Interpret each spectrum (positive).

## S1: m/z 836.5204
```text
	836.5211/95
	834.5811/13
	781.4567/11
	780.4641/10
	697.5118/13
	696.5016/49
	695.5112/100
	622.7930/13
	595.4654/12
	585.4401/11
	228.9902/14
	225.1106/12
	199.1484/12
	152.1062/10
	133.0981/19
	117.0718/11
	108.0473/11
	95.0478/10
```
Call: Tentative composition C49H75NO8P+. It comes off at 12.0 min.

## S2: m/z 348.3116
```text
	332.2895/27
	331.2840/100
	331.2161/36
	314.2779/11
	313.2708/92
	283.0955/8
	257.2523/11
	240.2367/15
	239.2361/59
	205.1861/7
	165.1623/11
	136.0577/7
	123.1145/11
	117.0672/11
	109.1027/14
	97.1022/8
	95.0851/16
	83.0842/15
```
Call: Tentative composition C19H42NO4+. Another ion of the same compound would help confirm this. It comes off at 9.6 min.

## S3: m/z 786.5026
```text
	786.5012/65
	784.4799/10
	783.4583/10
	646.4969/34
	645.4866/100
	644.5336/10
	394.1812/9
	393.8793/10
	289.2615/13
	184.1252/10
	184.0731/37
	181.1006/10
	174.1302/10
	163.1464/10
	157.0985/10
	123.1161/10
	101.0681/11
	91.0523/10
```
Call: Tentative composition C45H73NO8P+. (p = 0.75). It comes off at 11.8 min.
Annotated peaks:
123.1161 = C9H15+
181.1006 = C14H13+
184.0731 = C5H15NO4P+
394.1812 = C27H24NO2+
645.4866 = C43H65O4+
646.4969 = C39H69NO4P+
786.5012 = C45H73NO8P+ (precursor)

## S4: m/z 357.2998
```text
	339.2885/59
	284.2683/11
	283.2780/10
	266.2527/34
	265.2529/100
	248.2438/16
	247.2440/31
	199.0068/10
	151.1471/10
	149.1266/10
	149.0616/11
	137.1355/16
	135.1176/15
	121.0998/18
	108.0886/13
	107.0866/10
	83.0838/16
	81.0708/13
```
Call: Ion formula C21H41O4+; adduct and structure open. A better scan would help confirm this. (p = 0.98). It comes off at 9.9 min.
Annotated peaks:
81.0708 = C6H9+
107.0866 = C8H11+
135.1176 = C10H15+
151.1471 = C11H19+
265.2529 = C18H33O+
339.2885 = C21H39O3+

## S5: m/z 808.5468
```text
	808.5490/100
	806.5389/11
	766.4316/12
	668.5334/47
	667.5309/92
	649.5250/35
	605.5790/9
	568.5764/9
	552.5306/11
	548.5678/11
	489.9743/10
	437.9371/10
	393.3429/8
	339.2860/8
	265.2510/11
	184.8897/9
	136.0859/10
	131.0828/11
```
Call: Tentative composition C45H79NO9P+. It comes off at 11.4 min.

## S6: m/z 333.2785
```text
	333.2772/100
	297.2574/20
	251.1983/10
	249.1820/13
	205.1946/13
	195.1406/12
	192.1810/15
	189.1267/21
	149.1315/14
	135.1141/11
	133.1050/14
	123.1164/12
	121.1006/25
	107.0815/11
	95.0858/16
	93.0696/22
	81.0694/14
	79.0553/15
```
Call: Ion formula C22H37O2+; adduct and structure open. It comes off at 10.5 min.

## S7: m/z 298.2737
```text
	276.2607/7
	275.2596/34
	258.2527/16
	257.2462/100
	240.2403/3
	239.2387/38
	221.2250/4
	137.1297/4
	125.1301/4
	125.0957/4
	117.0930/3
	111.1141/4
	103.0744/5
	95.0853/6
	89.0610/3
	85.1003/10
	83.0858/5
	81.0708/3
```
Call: Ion formula C18H36NO2+; adduct and structure open. A better scan would help confirm this. (p = 0.94). It comes off at 10.3 min.
Annotated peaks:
83.0858 = C6H11+
85.1003 = C6H13+
95.0853 = C7H11+
103.0744 = C5H11O2+
257.2462 = C16H33O2+

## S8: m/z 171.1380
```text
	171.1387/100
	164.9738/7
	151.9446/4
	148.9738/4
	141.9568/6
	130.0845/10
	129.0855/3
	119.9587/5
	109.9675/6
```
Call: Likely formula C10H18O2 ([M+H]+, ion C10H19O2+). It comes off at 10.0 min.

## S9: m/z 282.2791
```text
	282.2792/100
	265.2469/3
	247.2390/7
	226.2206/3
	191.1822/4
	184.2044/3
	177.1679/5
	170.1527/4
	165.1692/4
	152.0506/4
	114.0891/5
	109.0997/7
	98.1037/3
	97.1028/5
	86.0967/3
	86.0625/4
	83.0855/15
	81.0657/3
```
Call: Ion formula C18H36NO+; adduct and structure open. It comes off at 9.6 min.

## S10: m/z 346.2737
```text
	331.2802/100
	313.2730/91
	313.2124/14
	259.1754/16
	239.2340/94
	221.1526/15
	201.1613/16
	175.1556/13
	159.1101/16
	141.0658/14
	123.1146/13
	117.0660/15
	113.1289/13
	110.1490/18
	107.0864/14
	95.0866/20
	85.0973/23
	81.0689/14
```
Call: Tentative composition C22H36NO2+. Some main peaks are unassigned, so the spectrum may be mixed. It comes off at 9.6 min.

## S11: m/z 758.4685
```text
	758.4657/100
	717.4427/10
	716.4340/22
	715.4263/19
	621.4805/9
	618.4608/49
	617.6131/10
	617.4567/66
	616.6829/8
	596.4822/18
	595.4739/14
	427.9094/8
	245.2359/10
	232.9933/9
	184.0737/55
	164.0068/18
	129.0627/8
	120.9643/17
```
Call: Not annotated. It comes off at 12.0 min.

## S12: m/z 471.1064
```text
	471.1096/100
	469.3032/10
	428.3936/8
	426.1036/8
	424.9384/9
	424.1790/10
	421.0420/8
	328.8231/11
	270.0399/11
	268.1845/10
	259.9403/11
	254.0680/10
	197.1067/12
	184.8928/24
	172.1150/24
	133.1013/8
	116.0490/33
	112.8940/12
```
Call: Not annotated. It comes off at 11.2 min.

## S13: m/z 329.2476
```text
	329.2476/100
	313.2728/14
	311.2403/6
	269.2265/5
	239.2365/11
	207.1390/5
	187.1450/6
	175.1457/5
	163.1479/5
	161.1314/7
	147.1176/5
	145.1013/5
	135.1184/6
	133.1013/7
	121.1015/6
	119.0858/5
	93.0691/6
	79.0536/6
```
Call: Ion formula C22H33O2+; adduct and structure open. (p = 1.00). It comes off at 9.6 min.
Annotated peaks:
79.0536 = C6H7+
93.0691 = C7H9+
119.0858 = C9H11+
121.1015 = C9H13+
133.1013 = C10H13+
145.1013 = C11H13+
147.1176 = C11H15+
161.1314 = C12H17+
163.1479 = C12H19+
207.1390 = C13H19O2+
269.2265 = C20H29+
329.2476 = C22H33O2+ (precursor)

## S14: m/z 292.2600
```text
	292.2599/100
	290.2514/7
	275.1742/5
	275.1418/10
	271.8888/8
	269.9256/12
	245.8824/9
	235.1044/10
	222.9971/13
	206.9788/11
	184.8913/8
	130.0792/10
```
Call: Tentative composition C17H35NNaO+. Another ion of the same compound would help confirm this. It comes off at 10.3 min.

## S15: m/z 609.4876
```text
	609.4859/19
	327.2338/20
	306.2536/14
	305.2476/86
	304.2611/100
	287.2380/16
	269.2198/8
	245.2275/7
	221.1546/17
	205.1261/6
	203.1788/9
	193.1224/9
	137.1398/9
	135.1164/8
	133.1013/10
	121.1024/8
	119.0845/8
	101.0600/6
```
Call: Tentative composition C40H65O4+. (p = 0.82). It comes off at 9.8 min.
Annotated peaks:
101.0600 = C5H9O2+
119.0845 = C9H11+
133.1013 = C10H13+
135.1164 = C10H15+
193.1224 = C12H17O2+
203.1788 = C15H23+
221.1546 = C14H21O2+
245.2275 = C18H29+
287.2380 = C20H31O+
305.2476 = C20H33O2+
327.2338 = C22H31O2+
609.4859 = C40H65O4+ (precursor)

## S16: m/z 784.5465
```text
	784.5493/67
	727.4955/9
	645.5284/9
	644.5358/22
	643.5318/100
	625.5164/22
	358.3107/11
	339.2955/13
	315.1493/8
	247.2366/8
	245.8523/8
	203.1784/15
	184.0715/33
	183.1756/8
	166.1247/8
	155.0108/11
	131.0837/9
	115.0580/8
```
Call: Tentative composition C43H79NO9P+. (p = 0.88). It comes off at 11.5 min.
Annotated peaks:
155.0108 = C3H8O5P+
203.1784 = C15H23+
358.3107 = C24H40NO+
643.5318 = C41H71O5+
727.4955 = C40H72O9P+
784.5493 = C43H79NO9P+ (precursor)

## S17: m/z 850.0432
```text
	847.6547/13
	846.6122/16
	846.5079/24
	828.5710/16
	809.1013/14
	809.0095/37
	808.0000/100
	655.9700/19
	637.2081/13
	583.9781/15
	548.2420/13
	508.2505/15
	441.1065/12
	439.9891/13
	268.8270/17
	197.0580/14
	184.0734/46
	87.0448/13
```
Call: Mass differences fit C3H6 to 808.0000. It comes off at 10.9 min.

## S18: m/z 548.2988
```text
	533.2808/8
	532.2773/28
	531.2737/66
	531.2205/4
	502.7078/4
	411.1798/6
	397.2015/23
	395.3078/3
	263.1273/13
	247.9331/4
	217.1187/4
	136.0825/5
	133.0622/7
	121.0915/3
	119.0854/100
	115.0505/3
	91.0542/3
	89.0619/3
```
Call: Likely formula C33H38O6 ([M+NH4]+, ion C33H42NO6+). (p = 0.83). It comes off at 10.1 min.
Annotated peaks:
119.0854 = C9H11+
263.1273 = C15H19O4+
397.2015 = C24H29O5+
411.1798 = C24H27O6+
531.2737 = C33H39O6+

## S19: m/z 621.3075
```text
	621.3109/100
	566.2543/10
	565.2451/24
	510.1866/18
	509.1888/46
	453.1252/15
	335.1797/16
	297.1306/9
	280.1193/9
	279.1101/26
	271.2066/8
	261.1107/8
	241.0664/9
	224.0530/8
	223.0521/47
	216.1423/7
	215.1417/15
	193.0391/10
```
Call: Mass differences fit C4H8 to 565.2451. It comes off at 11.8 min.

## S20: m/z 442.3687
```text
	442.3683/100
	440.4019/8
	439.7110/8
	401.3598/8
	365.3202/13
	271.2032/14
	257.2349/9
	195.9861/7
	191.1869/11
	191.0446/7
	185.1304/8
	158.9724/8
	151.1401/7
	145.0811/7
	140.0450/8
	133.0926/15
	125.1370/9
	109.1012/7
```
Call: No confident match or formula. It comes off at 10.2 min.

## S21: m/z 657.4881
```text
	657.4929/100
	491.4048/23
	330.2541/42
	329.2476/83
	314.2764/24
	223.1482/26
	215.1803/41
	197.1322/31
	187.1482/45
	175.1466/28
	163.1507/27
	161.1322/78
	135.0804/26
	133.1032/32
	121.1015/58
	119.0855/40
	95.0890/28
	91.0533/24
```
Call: Possibly a dimer of the ion at 329.2476. It comes off at 9.7 min.

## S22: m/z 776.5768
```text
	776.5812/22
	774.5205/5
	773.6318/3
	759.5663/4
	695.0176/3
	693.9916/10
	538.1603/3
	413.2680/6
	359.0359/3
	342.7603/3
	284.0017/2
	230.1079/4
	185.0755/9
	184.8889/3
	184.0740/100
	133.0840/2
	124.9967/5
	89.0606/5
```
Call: A weak lead: PC 34:1;O, C42H82NO9P, [M+H]+. (p = 0.58). It comes off at 11.6 min.
Annotated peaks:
184.0740 = C5H15NO4P+
776.5812 = C42H83NO9P+ (precursor)

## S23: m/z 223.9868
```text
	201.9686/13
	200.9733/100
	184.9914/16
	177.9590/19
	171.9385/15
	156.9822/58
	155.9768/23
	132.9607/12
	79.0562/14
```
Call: Likely inorganic or metal-containing ion. (p = 0.80). It comes off at 12.0 min.

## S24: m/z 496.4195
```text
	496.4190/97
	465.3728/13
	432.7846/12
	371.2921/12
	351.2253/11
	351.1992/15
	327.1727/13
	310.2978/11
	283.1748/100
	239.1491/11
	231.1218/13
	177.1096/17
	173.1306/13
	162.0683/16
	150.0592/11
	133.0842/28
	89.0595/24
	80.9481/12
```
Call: Likely formula C26H54O7 ([M+NH4]+, ion C26H58NO7+). It comes off at 9.7 min.

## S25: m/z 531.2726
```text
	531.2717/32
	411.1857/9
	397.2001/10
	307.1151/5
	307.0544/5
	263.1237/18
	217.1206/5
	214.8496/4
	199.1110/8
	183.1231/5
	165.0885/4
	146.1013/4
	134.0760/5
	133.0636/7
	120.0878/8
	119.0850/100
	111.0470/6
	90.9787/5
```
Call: Tentative composition C33H39O6+. Another ion of the same compound would help confirm this. (p = 0.87). It comes off at 10.1 min.
Annotated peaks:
119.0850 = C9H11+
133.0636 = C9H9O+
199.1110 = C14H15O+
217.1206 = C14H17O2+
307.1151 = C16H19O6+
397.2001 = C24H29O5+
531.2717 = C33H39O6+ (precursor)

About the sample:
MS platform: maXis
This injection: run type: pooled QC
Dataset: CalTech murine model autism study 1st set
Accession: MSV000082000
